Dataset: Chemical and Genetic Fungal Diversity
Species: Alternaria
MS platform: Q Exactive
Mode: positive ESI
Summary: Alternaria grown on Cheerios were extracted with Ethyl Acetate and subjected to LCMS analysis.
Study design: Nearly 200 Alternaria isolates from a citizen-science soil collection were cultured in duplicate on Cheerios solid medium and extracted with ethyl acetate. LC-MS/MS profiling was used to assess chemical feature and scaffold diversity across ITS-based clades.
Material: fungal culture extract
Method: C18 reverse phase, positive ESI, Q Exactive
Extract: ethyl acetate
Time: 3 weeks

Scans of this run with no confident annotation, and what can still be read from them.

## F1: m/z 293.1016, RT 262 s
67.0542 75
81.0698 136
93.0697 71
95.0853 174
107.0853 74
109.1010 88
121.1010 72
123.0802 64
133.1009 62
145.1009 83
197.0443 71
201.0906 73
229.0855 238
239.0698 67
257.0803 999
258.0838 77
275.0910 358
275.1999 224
[M+H]+ of C15H16O6; a weak lead is Altenuene, COc1cc(O)c2c(c1)C1=CC(O)C(O)CC1(C)OC2=O or something close to it.
Structure candidates for C15H16O6 [M+H]+, most likely first: Altenuene, COc1cc(O)c2c(c1)C1=CC(O)C(O)CC1(C)OC2=O 36%; not listed 64%
Annotated peaks: 67.0542 C5H7+; 81.0698 C6H9+; 93.0697 C7H9+; 95.0853 C7H11+; 107.0853 C8H11+; 109.1010 C8H13+; 123.0802 C8H11O+; 133.1009 C10H13+; 145.1009 C11H13+; 197.0443 C9H9O5+; 201.0906 C13H13O2+; 229.0855 C14H13O3+; 239.0698 C15H11O3+; 257.0803 C15H13O4+; 275.0910 C15H15O5+

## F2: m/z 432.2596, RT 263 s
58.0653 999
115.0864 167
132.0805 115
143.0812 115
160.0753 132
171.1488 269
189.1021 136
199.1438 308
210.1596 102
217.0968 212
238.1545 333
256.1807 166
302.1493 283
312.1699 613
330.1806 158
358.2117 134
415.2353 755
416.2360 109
[M+NH4]+ of C22H30N4O4; a weak lead is Tentoxin, CC(C)CC1NC(=O)C(C)N(C)C(=O)CNC(=O)C(=Cc2ccccc2)N(C)C1=O or something close to it.
Structure candidates for C22H30N4O4 [M+NH4]+, most likely first: Tentoxin, CC(C)CC1NC(=O)C(C)N(C)C(=O)CNC(=O)C(=Cc2ccccc2)N(C)C1=O 64%; not listed 36%
Annotated peaks: 58.0653 C3H8N+; 115.0864 C5H11N2O+; 132.0805 C9H10N+; 143.0812 C6H11N2O2+; 160.0753 C10H10NO+; 171.1488 C9H19N2O+; 189.1021 C11H13N2O+; 199.1438 C10H19N2O2+; 210.1596 C11H20N3O+; 217.0968 C12H13N2O2+; 238.1545 C12H20N3O2+; 256.1807 C16H22N3+; 302.1493 C16H20N3O3+; 312.1699 C18H22N3O2+; 330.1806 C18H24N3O3+; 358.2117 C20H28N3O3+

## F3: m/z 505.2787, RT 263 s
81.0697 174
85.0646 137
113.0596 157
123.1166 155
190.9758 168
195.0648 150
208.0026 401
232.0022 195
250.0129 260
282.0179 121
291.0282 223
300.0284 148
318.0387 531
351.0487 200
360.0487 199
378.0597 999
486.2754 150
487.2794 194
Composition C28H41O8+; not identified further. This scan alone may not settle the call.

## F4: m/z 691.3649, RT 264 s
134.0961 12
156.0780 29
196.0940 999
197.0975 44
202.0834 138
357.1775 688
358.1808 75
Ion formula probably C36H52N4NaO8+.
Annotated peaks: 196.0940 C8H15NNaO3+; 202.0834 C10H13NNaO2+

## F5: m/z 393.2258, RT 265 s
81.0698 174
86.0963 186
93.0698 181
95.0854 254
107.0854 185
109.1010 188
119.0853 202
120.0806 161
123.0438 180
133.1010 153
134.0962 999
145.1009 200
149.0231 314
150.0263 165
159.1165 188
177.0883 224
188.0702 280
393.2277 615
Fragments with one fitting formula: 159.1165 C12H15+, 145.1009 C11H13+, 134.0962 C9H12N+, 133.1010 C10H13+, 123.0438 C7H7O2+, 120.0806 C8H10N+, 119.0853 C9H11+, 109.1010 C8H13+, 107.0854 C8H11+, 95.0854 C7H11+, 93.0698 C7H9+, 86.0963 C5H12N+, 81.0698 C6H9+. Commonly read as 120.0806 (phenylalanine immonium), 86.0963 (leucine or isoleucine immonium), though other structures fit. Formula: undetermined. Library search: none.

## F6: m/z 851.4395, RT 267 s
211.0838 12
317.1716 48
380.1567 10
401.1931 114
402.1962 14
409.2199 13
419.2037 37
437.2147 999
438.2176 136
[2M+Na]+ of C22H30N4O4; a weak lead is Tentoxin, CC(C)CC1NC(=O)C(C)N(C)C(=O)CNC(=O)C(=Cc2ccccc2)N(C)C1=O or something close to it. Another ion of the same compound would help confirm this.

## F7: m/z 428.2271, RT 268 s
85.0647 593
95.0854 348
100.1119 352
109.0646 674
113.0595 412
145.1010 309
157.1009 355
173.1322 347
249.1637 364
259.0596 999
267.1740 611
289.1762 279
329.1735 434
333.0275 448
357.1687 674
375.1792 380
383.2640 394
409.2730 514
Composition C21H34NO8+; not identified further.
Annotated peaks: 85.0647 C5H9O+; 95.0854 C7H11+; 109.0646 C7H9O+; 113.0595 C6H9O2+; 145.1010 C11H13+; 157.1009 C12H13+; 173.1322 C13H17+; 249.1637 C19H21+; 267.1740 C19H23O+; 329.1735 C20H25O4+; 357.1687 C21H25O5+; 375.1792 C21H27O6+

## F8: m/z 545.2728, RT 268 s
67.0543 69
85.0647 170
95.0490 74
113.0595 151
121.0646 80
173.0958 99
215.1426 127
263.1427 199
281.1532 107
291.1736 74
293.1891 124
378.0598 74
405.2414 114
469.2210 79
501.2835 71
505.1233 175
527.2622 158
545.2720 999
Precursor loses H2O to 527.2622, CO2 to 501.2835. Fragments with one fitting formula: 121.0646 C8H9O+, 113.0595 C6H9O2+, 95.0490 C6H7O+, 85.0647 C5H9O+, 67.0543 C5H7+. Formula: undetermined. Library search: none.

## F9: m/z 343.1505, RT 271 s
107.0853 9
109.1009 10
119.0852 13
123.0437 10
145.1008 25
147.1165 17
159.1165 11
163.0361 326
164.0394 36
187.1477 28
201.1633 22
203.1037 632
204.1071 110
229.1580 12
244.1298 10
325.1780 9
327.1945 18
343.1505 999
Likely formula C18H24O5 ([M+Na]+, ion C18H24NaO5+).
Annotated peaks: 163.0361 C7H8NaO3+; 187.1477 C14H19+; 203.1037 C11H16NaO2+; 343.1505 precursor

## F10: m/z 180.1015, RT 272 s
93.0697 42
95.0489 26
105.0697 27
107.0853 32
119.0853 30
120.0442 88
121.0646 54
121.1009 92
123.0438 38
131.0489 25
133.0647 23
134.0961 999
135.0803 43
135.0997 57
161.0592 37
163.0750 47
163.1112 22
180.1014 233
Tentatively N-Methylphenylalanine, CNC(Cc1ccccc1)C(=O)O (C10H13NO2, [M+H]+).
Structure candidates for C10H13NO2 [M+H]+, most likely first: N-Methylphenylalanine, CNC(Cc1ccccc1)C(=O)O 62%; not listed 38%
Annotated peaks: 93.0697 C7H9+; 120.0442 C7H6NO+; 121.0646 C8H9O+; 134.0961 C9H12N+; 135.0803 C9H11O+; 163.0750 C10H11O2+; 180.1014 precursor

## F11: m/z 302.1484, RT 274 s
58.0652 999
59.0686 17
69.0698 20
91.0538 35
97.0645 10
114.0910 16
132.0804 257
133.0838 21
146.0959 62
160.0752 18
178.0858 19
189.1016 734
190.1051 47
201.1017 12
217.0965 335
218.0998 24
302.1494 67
Likely formula C16H19N3O3 ([M+H]+, ion C16H20N3O3+).
Structure candidates for C16H19N3O3 [M+H]+, most likely first: CC1C(=O)N(C)C(=Cc2ccccc2)C(=O)NCC(=O)N1C (in silico) 15%; not listed 85%
Annotated peaks: 58.0652 C3H8N+; 132.0804 C9H10N+; 146.0959 C10H12N+; 189.1016 C11H13N2O+; 217.0965 C12H13N2O2+; 302.1494 precursor

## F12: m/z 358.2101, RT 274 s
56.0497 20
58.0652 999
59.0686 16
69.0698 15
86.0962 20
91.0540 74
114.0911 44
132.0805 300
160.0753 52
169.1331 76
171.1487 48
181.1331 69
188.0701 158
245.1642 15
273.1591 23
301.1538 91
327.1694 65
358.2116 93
Ion formula probably C20H28N3O3+.
Annotated peaks: 58.0652 C3H8N+; 91.0540 C7H7+; 114.0911 C6H12NO+; 132.0805 C9H10N+; 160.0753 C10H10NO+; 169.1331 C9H17N2O+; 171.1487 C9H19N2O+; 181.1331 C10H17N2O+; 188.0701 C11H10NO2+; 301.1538 C17H21N2O3+; 327.1694 C19H23N2O3+; 358.2116 precursor

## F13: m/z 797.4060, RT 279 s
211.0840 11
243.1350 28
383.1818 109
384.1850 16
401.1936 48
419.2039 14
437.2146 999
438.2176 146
Ion formula probably C42H62NaO13+. Another ion of the same compound would help confirm this.
Annotated peaks: 383.1818 C21H28NaO5+; 401.1936 C21H30NaO6+; 437.2146 C21H34NaO8+

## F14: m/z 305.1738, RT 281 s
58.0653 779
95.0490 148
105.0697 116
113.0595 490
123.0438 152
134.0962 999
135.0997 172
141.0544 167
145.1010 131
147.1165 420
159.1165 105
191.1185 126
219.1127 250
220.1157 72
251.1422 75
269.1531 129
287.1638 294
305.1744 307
Composition C18H25O4+; not identified further. This scan alone may not settle the call.

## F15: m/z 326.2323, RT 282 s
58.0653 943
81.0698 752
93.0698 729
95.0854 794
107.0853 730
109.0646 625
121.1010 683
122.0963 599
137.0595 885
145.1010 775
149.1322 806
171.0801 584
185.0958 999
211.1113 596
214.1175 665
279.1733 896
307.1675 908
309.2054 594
Ion formula probably C18H32NO4+.
Annotated peaks: 81.0698 C6H9+; 93.0698 C7H9+; 95.0854 C7H11+; 107.0853 C8H11+; 109.0646 C7H9O+; 137.0595 C8H9O2+; 145.1010 C11H13+; 149.1322 C11H17+; 171.0801 C12H11O+; 309.2054 C18H29O4+

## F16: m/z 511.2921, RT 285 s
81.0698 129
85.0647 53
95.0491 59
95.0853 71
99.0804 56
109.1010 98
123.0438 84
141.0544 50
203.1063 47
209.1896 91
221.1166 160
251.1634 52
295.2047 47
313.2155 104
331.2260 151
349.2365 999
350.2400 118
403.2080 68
Fragments with one fitting formula: 141.0544 C7H9O3+, 123.0438 C7H7O2+, 109.1010 C8H13+, 99.0804 C6H11O+, 95.0853 C7H11+, 95.0491 C6H7O+, 85.0647 C5H9O+, 81.0698 C6H9+. Formula: undetermined. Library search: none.

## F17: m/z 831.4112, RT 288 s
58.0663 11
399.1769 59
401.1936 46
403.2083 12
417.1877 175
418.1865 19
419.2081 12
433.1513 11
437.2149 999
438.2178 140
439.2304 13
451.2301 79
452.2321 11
Ion formula probably C42H64NaO15+.
Annotated peaks: 399.1769 C21H28NaO6+; 401.1936 C21H30NaO6+; 417.1877 C21H30NaO7+; 451.2301 C22H36NaO8+

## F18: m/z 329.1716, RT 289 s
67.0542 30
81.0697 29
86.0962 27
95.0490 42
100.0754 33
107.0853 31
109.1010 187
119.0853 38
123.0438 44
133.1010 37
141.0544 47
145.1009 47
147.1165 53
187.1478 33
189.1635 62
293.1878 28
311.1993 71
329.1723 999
Fragments with one fitting formula: 147.1165 C11H15+, 145.1009 C11H13+, 141.0544 C7H9O3+, 133.1010 C10H13+, 123.0438 C7H7O2+, 119.0853 C9H11+, 109.1010 C8H13+, 107.0853 C8H11+, 100.0754 C5H10NO+, 95.0490 C6H7O+, 86.0962 C5H12N+, 81.0697 C6H9+, 67.0542 C5H7+. Formula: undetermined. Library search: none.

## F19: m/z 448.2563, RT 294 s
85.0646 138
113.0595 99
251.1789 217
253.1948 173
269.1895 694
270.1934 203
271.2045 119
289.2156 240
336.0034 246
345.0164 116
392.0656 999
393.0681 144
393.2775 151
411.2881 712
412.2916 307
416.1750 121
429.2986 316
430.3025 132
Fragments with one fitting formula: 113.0595 C6H9O2+, 85.0646 C5H9O+. Formula: undetermined. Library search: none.

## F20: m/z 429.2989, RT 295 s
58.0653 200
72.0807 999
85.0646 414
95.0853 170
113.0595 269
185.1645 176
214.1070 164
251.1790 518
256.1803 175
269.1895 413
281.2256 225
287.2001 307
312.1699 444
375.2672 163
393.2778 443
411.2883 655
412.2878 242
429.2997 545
Composition C27H41O4+; not identified further. This scan alone may not settle the call.
Annotated peaks: 85.0646 C5H9O+; 95.0853 C7H11+; 113.0595 C6H9O2+; 251.1790 C19H23+; 269.1895 C19H25O+; 281.2256 C21H29+; 287.2001 C19H27O2+; 375.2672 C27H35O+; 393.2778 C27H37O2+; 411.2883 C27H39O3+; 429.2997 precursor

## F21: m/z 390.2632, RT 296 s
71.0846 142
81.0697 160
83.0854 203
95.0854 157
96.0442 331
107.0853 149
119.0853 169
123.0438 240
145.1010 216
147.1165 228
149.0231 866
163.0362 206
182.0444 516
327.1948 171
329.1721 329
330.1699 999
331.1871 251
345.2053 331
Ion formula probably C23H36NO4+.
Annotated peaks: 71.0846 C5H11+; 81.0697 C6H9+; 83.0854 C6H11+; 95.0854 C7H11+; 107.0853 C8H11+; 119.0853 C9H11+; 123.0438 C7H7O2+; 145.1010 C11H13+; 147.1165 C11H15+; 149.0231 C8H5O3+; 182.0444 C8H8NO4+; 327.1948 C21H27O3+; 345.2053 C21H29O4+

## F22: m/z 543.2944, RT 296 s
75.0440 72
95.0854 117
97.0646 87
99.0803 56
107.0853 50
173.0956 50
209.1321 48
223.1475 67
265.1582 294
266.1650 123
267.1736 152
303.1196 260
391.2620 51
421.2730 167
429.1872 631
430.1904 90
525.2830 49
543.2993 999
Fragments with one fitting formula: 107.0853 C8H11+, 99.0803 C6H11O+, 97.0646 C6H9O+, 95.0854 C7H11+, 75.0440 C3H7O2+. Formula: undetermined. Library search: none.

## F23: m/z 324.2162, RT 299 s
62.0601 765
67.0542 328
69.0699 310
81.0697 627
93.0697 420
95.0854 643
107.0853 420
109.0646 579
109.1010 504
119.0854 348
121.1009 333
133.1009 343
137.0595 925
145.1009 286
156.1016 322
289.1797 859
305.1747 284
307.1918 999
Composition C18H30NO4+; not identified further.
Annotated peaks: 67.0542 C5H7+; 69.0699 C5H9+; 81.0697 C6H9+; 93.0697 C7H9+; 95.0854 C7H11+; 107.0853 C8H11+; 109.0646 C7H9O+; 109.1010 C8H13+; 119.0854 C9H11+; 133.1009 C10H13+; 137.0595 C8H9O2+; 145.1009 C11H13+; 156.1016 C8H14NO2+; 289.1797 C18H25O3+

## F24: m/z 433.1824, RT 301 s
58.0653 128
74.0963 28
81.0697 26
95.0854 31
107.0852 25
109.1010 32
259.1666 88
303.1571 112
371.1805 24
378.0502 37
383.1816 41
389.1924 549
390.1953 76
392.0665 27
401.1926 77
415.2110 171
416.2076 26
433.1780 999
Precursor loses CO2 to 389.1924. Fragments with one fitting formula: 109.1010 C8H13+, 95.0854 C7H11+, 74.0963 C4H12N+, 58.0653 C3H8N+. Formula: undetermined. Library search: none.

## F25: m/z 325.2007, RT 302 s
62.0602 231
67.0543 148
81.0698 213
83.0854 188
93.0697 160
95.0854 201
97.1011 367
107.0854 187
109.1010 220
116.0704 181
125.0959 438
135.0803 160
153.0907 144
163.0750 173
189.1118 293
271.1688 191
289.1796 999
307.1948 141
Precursor loses 2 H2O to 289.1796, 3 H2O to 271.1688. Fragments with one fitting formula: 135.0803 C9H11O+, 125.0959 C8H13O+, 116.0704 C5H10NO2+, 109.1010 C8H13+, 107.0854 C8H11+, 97.1011 C7H13+, 95.0854 C7H11+, 93.0697 C7H9+, 83.0854 C6H11+, 81.0698 C6H9+, 67.0543 C5H7+, 62.0602 C2H8NO+. Formula: undetermined. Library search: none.
